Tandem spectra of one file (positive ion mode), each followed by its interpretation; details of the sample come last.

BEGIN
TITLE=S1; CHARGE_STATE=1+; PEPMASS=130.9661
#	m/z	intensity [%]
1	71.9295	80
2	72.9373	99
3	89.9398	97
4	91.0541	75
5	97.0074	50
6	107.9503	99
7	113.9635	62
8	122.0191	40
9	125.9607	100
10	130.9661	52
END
Reads as iron adduct ion (FeC2H5NO2+). Eluted at 3.3 min.

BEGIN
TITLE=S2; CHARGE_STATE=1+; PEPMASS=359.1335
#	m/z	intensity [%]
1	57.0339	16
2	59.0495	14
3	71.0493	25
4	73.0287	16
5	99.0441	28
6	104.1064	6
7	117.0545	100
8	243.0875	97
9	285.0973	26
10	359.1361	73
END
[M+H]+ of C17H18N4O5; a weak lead is CC(=O)C(O)C(O)Cn1c2nc(=O)[nH]c(=O)c-2nc2cc(C)c(C)cc21 or something close to it. Eluted at 2.9 min.
Ranked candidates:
- CC(=O)C(O)C(O)Cn1c2nc(=O)[nH]c(=O)c-2nc2cc(C)c(C)cc21 as [M+H]+: 17%
- Cc1cc2nc3c(=O)[nH]c(=O)nc-3n(CC3OCC(O)C3O)c2cc1C as [M+H]+: 15%
- Riboflavin, Cc1cc2nc3c(=O)[nH]c(=O)nc-3n(CC(O)C(O)C(O)CO)c2cc1C as [M+H-H2O]+: 5%
- Cc1cc2nc3c(=O)[nH]c(=O)nc-3n(CC(O)C3COCO3)c2cc1C as [M+H]+: 4%
- not listed: 59%
Peaks:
- m/z 57.0339 C3H5O+
- m/z 59.0495 C3H7O+
- m/z 71.0493 C4H7O+
- m/z 73.0287 C3H5O2+
- m/z 99.0441 C5H7O2+
- m/z 117.0545 C5H9O3+
- m/z 243.0875 C12H11N4O2+
- m/z 285.0973 C14H13N4O3+
- m/z 359.1361 C17H19N4O5+ (precursor)

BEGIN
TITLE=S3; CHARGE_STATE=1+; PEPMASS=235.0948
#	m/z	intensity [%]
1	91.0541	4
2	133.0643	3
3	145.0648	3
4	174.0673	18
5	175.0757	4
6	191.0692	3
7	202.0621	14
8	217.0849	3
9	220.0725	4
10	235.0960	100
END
Likely formula C13H14O4 ([M+H]+, ion C13H15O4+). Eluted at 3.2 min.
Peaks:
- m/z 91.0541 C7H7+
- m/z 133.0643 C9H9O+
- m/z 145.0648 C10H9O+
- m/z 174.0673 C11H10O2+•
- m/z 175.0757 C11H11O2+
- m/z 191.0692 C11H11O3+
- m/z 202.0621 C12H10O3+•
- m/z 217.0849 C13H13O3+
- m/z 220.0725 C12H12O4+•
- m/z 235.0960 C13H15O4+ (precursor)

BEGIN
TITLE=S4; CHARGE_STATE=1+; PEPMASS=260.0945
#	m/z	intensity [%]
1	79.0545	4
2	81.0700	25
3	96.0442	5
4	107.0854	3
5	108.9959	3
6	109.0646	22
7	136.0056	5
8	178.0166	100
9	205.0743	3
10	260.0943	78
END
Candidate ion formulas, none certain: C11H18NO4S+, score 0.68; C14H15ClN3+, score 0.32. If C11H18NO4S+: main product ions: 178.0166 C5H8NO4S+, 136.0056 C3H6NO3S+, 109.0646 C7H9O+, 96.0442 C5H6NO+, 81.0700 C6H9+. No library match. Eluted at 3.1 min.

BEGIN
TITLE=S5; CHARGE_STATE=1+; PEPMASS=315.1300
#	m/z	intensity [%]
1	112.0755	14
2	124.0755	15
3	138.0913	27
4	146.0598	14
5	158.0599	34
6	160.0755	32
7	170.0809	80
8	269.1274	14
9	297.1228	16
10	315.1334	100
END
Candidate ion formulas, none certain: C12H19N4O6+, score 0.56. If right, neutral C12H18N4O6, [M+H]+. If C12H19N4O6+: peaks explained: 170.0809 C8H12NO3+, 160.0755 C10H10NO+, 158.0599 C10H8NO+, 146.0598 C9H8NO+, 138.0913 C8H12NO+, 124.0755 C7H10NO+, 112.0755 C6H10NO+. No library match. Eluted at 2.8 min.

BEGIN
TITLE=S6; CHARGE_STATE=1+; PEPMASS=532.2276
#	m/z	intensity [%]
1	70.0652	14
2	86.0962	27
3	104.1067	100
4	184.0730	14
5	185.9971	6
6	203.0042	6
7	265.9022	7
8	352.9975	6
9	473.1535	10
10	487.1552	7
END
Losses from the precursor: C3H9N to 473.1535. Small ions: 104.1067 C5H14NO+, 86.0962 C5H12N+, 70.0652 C4H8N+. Commonly read as 104.1067 (choline), though other structures fit. Formula: undetermined. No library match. Eluted at 3.0 min.

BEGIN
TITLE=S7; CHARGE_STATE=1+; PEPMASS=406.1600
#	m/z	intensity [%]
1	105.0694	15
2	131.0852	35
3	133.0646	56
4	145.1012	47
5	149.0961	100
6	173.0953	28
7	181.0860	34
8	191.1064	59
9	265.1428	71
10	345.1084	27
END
Candidate ion formulas, none certain: C19H24N3O7+, score 0.70. If right, neutral C19H23N3O7, [M+H]+. If C19H24N3O7+: fragments: 345.1084 C17H17N2O6+, 265.1428 C15H21O4+, 191.1064 C12H15O2+, 181.0860 C10H13O3+, 173.0953 C12H13O+, 149.0961 C10H13O+, 145.1012 C11H13+, 133.0646 C9H9O+, 131.0852 C10H11+, 105.0694 C8H9+. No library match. Eluted at 3.1 min.

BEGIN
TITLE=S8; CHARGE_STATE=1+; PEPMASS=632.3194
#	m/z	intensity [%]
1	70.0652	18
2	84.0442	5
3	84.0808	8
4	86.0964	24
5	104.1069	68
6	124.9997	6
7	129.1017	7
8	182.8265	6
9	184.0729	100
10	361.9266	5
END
Small ions: 129.1017 C6H13N2O+, 104.1069 C5H14NO+, 86.0964 C5H12N+, 84.0808 C5H10N+, 84.0442 C4H6NO+, 70.0652 C4H8N+. Commonly read as 104.1069 (choline), 70.0652 (proline immonium), though other structures fit. Formula: undetermined. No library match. Eluted at 3.2 min.

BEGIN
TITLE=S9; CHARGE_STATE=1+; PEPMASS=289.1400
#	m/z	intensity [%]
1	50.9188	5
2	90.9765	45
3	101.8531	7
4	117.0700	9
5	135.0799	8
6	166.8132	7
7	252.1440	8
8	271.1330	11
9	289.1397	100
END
Ion formula probably C15H22NaO4+. A better scan would help confirm this. Eluted at 3.1 min.

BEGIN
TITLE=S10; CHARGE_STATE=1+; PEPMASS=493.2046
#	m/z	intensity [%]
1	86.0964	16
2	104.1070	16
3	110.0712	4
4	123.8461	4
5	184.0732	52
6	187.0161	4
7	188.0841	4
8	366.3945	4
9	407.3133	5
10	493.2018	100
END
Small ions: 110.0712 C5H8N3+, 104.1070 C5H14NO+, 86.0964 C5H12N+. Commonly read as 104.1070 (choline), though other structures fit. Candidate ion formulas, none certain: C19H34N4O9P+, score 0.13. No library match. Eluted at 2.9 min.

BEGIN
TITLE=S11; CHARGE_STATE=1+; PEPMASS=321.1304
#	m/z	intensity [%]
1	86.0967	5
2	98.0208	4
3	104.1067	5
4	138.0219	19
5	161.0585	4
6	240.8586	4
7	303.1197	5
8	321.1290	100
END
Losses from the precursor: H2O to 303.1197. Small ions: 104.1067 C5H14NO+, 86.0967 C5H12N+. Commonly read as 104.1067 (choline), 86.0967 (leucine or isoleucine immonium), though other structures fit. Formula: undetermined. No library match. Eluted at 2.8 min.

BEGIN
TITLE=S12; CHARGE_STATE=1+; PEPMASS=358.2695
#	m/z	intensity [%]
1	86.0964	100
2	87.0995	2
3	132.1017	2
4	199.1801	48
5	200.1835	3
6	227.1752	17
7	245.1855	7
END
Likely formula C18H35N3O4 ([M+H]+, ion C18H36N3O4+). Eluted at 3.3 min.
Ranked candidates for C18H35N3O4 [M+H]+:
- Leu-leu-leu, CC(C)CC(N)C(=O)NC(CC(C)C)C(=O)NC(CC(C)C)C(=O)O: 15%
- Ile-Ile-Ile, CCC(C)C(N)C(=O)NC(C(=O)NC(C(=O)O)C(C)CC)C(C)CC: 4%
- not listed: 81%
Peaks:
- m/z 86.0964 C5H12N+
- m/z 199.1801 C11H23N2O+
- m/z 227.1752 C12H23N2O2+
- m/z 245.1855 C12H25N2O3+

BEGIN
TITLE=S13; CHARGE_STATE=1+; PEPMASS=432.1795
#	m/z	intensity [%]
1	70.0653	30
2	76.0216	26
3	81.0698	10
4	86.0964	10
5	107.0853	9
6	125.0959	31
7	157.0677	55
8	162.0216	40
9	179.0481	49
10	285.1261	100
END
Likely formula C18H29N3O7S ([M+H]+, ion C18H30N3O7S+). Eluted at 2.9 min.
Peaks:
- m/z 70.0653 C4H8N+
- m/z 76.0216 C2H6NS+
- m/z 81.0698 C6H9+
- m/z 86.0964 C5H12N+
- m/z 107.0853 C8H11+
- m/z 125.0959 C8H13O+
- m/z 157.0677 C8H13OS+
- m/z 162.0216 C5H8NO3S+
- m/z 285.1261 C13H21N2O3S+

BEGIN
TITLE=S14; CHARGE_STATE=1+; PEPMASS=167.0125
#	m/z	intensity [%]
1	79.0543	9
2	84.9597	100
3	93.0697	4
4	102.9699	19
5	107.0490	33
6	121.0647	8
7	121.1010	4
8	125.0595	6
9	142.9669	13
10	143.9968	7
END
Reads as calcium adduct ion (CaC5H7N2O2+). A better scan would help confirm this. Eluted at 3.1 min.

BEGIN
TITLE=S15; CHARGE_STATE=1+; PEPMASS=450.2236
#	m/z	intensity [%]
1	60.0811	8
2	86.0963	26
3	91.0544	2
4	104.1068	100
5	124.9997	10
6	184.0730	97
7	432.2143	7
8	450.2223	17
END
Tentatively the lipid PC 12:2 (C20H36NO8P, [M+H]+). A better scan would help confirm this. Eluted at 3.2 min.
Peaks:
- m/z 60.0811 C3H10N+
- m/z 86.0963 C5H12N+
- m/z 104.1068 C5H14NO+
- m/z 124.9997 C2H6O4P+
- m/z 184.0730 C5H15NO4P+
- m/z 432.2143 C20H35NO7P+
- m/z 450.2223 C20H37NO8P+ (precursor)

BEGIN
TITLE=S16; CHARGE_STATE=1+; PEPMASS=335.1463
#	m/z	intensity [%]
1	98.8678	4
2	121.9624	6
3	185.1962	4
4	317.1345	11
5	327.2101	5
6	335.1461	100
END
Ion formula probably C16H24NaO6+. A better scan would help confirm this. Eluted at 3.2 min.

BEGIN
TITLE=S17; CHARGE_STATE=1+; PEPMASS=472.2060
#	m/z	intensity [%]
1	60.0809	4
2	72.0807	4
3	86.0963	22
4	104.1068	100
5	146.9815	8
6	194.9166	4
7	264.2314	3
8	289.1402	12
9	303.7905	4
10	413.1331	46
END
Ion formula probably C20H36NNaO8P+. Another ion of the same compound would help confirm this. Eluted at 3.2 min.
Peaks:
- m/z 86.0963 C5H12N+
- m/z 104.1068 C5H14NO+
- m/z 146.9815 C2H5NaO4P+
- m/z 413.1331 C17H27NaO8P+

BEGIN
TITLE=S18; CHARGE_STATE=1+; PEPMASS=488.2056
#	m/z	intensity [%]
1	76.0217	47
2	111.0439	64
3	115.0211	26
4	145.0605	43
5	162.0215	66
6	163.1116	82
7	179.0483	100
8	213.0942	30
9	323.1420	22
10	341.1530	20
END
Ion formula probably C21H34N3O8S+. Eluted at 3.0 min.
Peaks:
- m/z 76.0217 C2H6NS+
- m/z 111.0439 C6H7O2+
- m/z 115.0211 C5H7OS+
- m/z 145.0605 C5H9N2O3+
- m/z 162.0215 C5H8NO3S+
- m/z 163.1116 C11H15O+
- m/z 213.0942 C11H17O2S+
- m/z 323.1420 C16H23N2O3S+
- m/z 341.1530 C16H25N2O4S+

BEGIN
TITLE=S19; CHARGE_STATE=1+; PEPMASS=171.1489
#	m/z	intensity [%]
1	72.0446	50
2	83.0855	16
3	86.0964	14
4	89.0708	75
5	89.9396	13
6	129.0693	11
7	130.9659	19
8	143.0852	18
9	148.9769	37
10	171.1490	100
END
[M+H]+ of C9H18N2O; best candidate, uncertain: 3-Cyclohexyl-1,1-dimethylurea, CN(C)C(=O)NC1CCCCC1. Eluted at 3.0 min.
Ranked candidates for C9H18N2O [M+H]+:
- 3-Cyclohexyl-1,1-dimethylurea, CN(C)C(=O)NC1CCCCC1: 58%
- not listed: 42%
Peaks:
- m/z 72.0446 C3H6NO+
- m/z 83.0855 C6H11+
- m/z 86.0964 C5H12N+
- m/z 89.0708 C3H9N2O+
- m/z 171.1490 C9H19N2O+ (precursor)

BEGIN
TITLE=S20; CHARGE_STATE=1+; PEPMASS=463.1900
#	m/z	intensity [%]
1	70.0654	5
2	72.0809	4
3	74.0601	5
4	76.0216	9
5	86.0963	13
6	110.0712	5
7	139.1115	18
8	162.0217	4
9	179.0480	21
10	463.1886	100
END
Small ions: 139.1115 C9H15O+, 110.0712 C5H8N3+, 86.0963 C5H12N+, 74.0601 C3H8NO+, 72.0809 C4H10N+, 70.0654 C4H8N+. Commonly read as 110.0712 (histidine immonium), 70.0654 (proline immonium), though other structures fit. Candidate ion formulas, none certain: C24H27N6O2S+, score 0.08. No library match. Eluted at 2.8 min.

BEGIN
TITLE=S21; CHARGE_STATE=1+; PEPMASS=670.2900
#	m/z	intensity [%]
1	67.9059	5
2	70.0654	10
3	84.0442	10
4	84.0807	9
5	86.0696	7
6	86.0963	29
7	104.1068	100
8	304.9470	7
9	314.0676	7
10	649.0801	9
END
Small ions: 104.1068 C5H14NO+, 86.0963 C5H12N+, 84.0807 C5H10N+, 84.0442 C4H6NO+, 70.0654 C4H8N+. Commonly read as 104.1068 (choline), 86.0963 (leucine or isoleucine immonium), though other structures fit. Formula: undetermined. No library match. Eluted at 3.2 min.

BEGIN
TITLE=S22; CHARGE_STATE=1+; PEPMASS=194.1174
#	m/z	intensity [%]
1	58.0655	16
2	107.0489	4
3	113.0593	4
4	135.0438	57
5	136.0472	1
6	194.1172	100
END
[M]+ of C11H16NO2; best candidate, uncertain: (4-carboxyphenyl)methyl-trimethylazanium, C[N+](C)(C)Cc1ccc(C(=O)O)cc1. Eluted at 2.8 min.
Ranked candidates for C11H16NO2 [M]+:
- (4-carboxyphenyl)methyl-trimethylazanium, C[N+](C)(C)Cc1ccc(C(=O)O)cc1: 57%
- (3-carboxyphenyl)methyl-trimethylazanium, C[N+](C)(C)Cc1cccc(C(=O)O)c1: 6%
- not listed: 37%
Peaks:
- m/z 58.0655 C3H8N+
- m/z 107.0489 C7H7O+
- m/z 113.0593 C6H9O2+
- m/z 135.0438 C8H7O2+
- m/z 194.1172 C11H16NO2+ (precursor)

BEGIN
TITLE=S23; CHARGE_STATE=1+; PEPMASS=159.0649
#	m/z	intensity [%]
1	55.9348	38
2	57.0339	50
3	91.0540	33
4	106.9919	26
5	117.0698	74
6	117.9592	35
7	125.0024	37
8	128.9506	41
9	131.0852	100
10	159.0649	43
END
Ion formula probably C7H11O4+. A better scan would help confirm this. Eluted at 3.3 min.

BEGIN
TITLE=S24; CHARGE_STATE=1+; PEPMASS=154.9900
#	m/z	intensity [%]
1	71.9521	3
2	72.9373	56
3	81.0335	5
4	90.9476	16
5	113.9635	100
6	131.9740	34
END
Reads as inorganic or metal-containing ion. Eluted at 3.0 min.

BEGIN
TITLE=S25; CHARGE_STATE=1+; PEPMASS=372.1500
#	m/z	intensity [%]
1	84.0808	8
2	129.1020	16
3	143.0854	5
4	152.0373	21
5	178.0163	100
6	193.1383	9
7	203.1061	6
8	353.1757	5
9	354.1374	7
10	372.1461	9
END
Small ions: 143.0854 C11H11+, 129.1020 C6H13N2O+, 84.0808 C5H10N+. Candidate ion formulas, none certain: C17H27ClN3O2S+, score 0.15; C14H22N5O7+, score 0.13. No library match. Eluted at 3.1 min.

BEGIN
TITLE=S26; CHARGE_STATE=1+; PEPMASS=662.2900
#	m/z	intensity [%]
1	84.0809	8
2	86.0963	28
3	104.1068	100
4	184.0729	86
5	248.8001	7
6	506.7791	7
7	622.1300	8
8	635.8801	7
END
Small ions: 104.1068 C5H14NO+, 86.0963 C5H12N+, 84.0809 C5H10N+. Commonly read as 104.1068 (choline), though other structures fit. Candidate ion formulas, none certain: C35H45NNaO10+, score 0.09. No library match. Eluted at 3.2 min.

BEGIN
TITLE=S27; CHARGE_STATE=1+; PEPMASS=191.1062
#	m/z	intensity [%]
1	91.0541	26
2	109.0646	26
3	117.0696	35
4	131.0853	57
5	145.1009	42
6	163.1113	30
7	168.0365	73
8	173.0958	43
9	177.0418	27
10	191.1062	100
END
Composition C12H15O2+; not identified further. Eluted at 3.2 min.
Peaks:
- m/z 91.0541 C7H7+
- m/z 109.0646 C7H9O+
- m/z 117.0696 C9H9+
- m/z 131.0853 C10H11+
- m/z 145.1009 C11H13+
- m/z 163.1113 C11H15O+
- m/z 173.0958 C12H13O+
- m/z 191.1062 C12H15O2+ (precursor)

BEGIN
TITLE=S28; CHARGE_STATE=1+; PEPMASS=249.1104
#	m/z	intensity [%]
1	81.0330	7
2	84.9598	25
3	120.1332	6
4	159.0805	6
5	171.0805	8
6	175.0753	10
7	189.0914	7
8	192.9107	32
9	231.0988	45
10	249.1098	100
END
Ion formula probably C12H18NaO4+. Eluted at 2.8 min.
Peaks:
- m/z 81.0330 C5H5O+
- m/z 159.0805 C11H11O+
- m/z 171.0805 C12H11O+
- m/z 175.0753 C11H11O2+
- m/z 189.0914 C12H13O2+
- m/z 231.0988 C12H16NaO3+
- m/z 249.1098 C12H18NaO4+ (precursor)

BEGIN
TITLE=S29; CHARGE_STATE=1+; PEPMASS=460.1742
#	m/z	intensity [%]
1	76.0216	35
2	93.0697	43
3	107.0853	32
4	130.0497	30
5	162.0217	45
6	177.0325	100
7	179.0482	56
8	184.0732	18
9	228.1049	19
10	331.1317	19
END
Ion formula probably C19H30N3O8S+. Eluted at 3.0 min.
Ranked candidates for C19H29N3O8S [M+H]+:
- CCC=CC=CC(CC(=O)O)SCC(NC(=O)CCC(N)C(=O)O)C(=O)NCC(=O)O (in silico): 18%
- not listed: 82%
Peaks:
- m/z 76.0216 C2H6NS+
- m/z 93.0697 C7H9+
- m/z 107.0853 C8H11+
- m/z 130.0497 C5H8NO3+
- m/z 162.0217 C5H8NO3S+
- m/z 184.0732 C9H12O4+•
- m/z 228.1049 C11H18NO2S+
- m/z 331.1317 C14H23N2O5S+

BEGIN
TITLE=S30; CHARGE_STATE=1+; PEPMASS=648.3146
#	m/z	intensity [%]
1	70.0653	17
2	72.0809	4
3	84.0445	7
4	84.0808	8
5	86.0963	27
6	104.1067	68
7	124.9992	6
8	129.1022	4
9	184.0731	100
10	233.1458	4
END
Small ions: 104.1067 C5H14NO+, 86.0963 C5H12N+, 84.0808 C5H10N+, 84.0445 C4H6NO+, 70.0653 C4H8N+. Commonly read as 104.1067 (choline), 70.0653 (proline immonium), though other structures fit. Formula: undetermined. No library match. Eluted at 3.0 min.

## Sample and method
Organism or sample type: Mus musculus
Instrument: Q Exactive
Preparation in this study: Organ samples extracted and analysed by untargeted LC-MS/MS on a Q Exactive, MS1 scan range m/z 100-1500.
Sample metadata: material: heart; sex: female
Data set: ABX 3D Mouse Plates 22-28
Keywords: 3DMouse
Accession: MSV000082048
